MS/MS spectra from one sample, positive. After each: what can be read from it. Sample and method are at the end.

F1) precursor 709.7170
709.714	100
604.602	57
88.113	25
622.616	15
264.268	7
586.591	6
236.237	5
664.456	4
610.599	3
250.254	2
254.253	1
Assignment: Low-mass fragments fit 88.113 C5H14N+. Ranked ion formulas (unconfirmed): C45H93N2O3+ (score 0.20, explains 49%). RT 506 s.

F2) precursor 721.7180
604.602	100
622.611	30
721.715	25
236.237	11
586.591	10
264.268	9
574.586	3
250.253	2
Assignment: Ranked ion formulas (unconfirmed): C46H93N2O3+ (score 0.36, explains 82%). RT 506 s.

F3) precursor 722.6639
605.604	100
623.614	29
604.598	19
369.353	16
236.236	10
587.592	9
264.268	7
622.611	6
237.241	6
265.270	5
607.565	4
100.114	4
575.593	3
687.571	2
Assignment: Tentative composition C45H88NO5+. Estimated probability 0.57. RT 506 s.
Annotated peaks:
- m/z 623.614 C44H79O+ (loss of CH9NO4)
- m/z 622.611 C40H80NO3+ (loss of C5H8O2)
- m/z 605.604 C44H77+ (loss of CH11NO5)
- m/z 604.598 C44H76+•
- m/z 369.353 C27H45+
- m/z 264.268 C18H34N+
- m/z 236.236 C16H30N+

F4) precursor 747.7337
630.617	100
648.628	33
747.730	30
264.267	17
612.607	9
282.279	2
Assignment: A weak lead: Cer 48:3;O2, C48H91NO3, [M+NH4]+. Estimated probability 0.64. RT 507 s.
Annotated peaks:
- m/z 747.730 precursor
- m/z 648.628 C42H82NO3+ (loss of C6H13N)
- m/z 630.617 C42H80NO2+ (loss of C6H15NO)
- m/z 264.267 C18H34N+

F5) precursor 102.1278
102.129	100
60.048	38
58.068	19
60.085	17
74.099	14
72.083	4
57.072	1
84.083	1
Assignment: Tentative composition C6H16N+. RT 507 s.

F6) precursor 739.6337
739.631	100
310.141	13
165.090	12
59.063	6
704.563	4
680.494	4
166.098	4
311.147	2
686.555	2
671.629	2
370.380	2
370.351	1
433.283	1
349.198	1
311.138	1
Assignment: Composition C47H83N2O4+; not identified further. This ion alone may not settle the call. RT 511 s.

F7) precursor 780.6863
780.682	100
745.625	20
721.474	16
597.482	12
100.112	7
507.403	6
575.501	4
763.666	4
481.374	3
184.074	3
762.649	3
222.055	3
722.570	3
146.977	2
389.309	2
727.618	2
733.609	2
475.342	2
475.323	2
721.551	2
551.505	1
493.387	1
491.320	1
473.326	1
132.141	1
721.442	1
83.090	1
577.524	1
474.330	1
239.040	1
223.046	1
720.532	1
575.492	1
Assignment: Mass differences fit NH3 to 763.666. Low-mass fragments fit 100.112 C6H14N+. RT 511 s.

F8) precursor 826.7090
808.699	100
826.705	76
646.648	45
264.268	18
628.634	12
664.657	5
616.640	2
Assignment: Mass differences fit H2O to 808.699, C6H12O6 to 646.648. RT 511 s.

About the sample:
Organism or sample type: Homo sapiens
Study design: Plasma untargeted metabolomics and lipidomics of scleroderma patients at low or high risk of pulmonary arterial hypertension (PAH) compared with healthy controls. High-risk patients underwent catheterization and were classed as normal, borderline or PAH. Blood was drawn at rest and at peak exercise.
Treatment: peak exercise
Material: plasma
Clinical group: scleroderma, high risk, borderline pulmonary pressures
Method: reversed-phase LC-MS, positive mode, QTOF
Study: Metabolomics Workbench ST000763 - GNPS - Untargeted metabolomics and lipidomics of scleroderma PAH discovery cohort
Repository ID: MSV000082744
